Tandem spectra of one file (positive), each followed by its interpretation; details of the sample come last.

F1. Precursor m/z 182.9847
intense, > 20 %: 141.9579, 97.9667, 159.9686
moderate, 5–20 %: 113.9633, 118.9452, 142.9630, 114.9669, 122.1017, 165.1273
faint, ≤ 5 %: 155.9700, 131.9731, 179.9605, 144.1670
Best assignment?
Likely inorganic or metal-containing ion. Confidence 0.80. Elutes at 58 s.

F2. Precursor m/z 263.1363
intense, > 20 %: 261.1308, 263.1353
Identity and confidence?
Best ion formula, uncertain: C12H20N2NaO3+. Another ion of the same compound would help confirm this. Elutes at 108 s.

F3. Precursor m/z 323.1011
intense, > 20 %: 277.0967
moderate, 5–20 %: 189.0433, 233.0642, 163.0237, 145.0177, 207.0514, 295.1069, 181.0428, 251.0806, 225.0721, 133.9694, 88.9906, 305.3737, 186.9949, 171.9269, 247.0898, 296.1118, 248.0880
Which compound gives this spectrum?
Likely formula C18H14N2O4 ([M+H]+, ion C18H15N2O4+). A better scan would help confirm this. Confidence 0.73. Elutes at 107 s.

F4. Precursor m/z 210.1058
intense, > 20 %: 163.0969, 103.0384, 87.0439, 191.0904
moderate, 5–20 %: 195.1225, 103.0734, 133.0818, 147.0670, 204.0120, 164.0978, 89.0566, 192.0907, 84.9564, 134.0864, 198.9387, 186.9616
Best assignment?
No confident formula. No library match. Elutes at 57 s.

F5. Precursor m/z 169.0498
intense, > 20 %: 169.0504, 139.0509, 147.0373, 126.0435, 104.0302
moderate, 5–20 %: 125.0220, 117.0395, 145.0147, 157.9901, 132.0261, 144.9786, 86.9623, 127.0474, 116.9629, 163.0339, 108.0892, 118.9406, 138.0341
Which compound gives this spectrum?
Best ion formula, uncertain: C8H9O4+. Another ion of the same compound would help confirm this. Elutes at 129 s.

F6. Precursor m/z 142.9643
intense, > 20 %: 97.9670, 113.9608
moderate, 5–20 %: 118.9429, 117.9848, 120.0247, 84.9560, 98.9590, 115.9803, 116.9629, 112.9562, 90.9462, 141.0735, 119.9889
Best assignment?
Likely inorganic or metal-containing ion. Confidence 0.80. Elutes at 35 s.

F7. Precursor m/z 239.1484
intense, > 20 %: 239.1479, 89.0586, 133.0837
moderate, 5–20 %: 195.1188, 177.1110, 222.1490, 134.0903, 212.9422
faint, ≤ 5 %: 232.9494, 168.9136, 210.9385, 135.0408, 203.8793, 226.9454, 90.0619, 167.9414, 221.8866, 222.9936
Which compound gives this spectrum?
[M+H]+ of C10H22O6, probably pentaethylene glycol, OCCOCCOCCOCCOCCO. Class: Organooxygen compounds. A better scan would help confirm this. Confidence 0.86. Elutes at 106 s.
Chance of each structure for C10H22O6 [M+H]+: pentaethylene glycol, OCCOCCOCCOCCOCCO (0.86) | none of these (0.14)

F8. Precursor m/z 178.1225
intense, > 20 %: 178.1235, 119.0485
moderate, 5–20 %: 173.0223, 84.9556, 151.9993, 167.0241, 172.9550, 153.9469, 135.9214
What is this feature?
Losses from the precursor: C3H9N to 119.0485. Best ion formula, uncertain: C11H16NO+. Confidence 0.86. Elutes at 113 s.

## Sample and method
Species: Homo sapiens
Instrument: maXis
Study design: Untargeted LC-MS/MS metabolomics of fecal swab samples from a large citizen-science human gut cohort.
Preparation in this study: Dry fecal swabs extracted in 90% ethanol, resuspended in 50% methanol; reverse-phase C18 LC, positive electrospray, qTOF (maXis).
Material: feces
Extract: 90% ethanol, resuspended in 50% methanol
Study: AmericanGut3K dataset
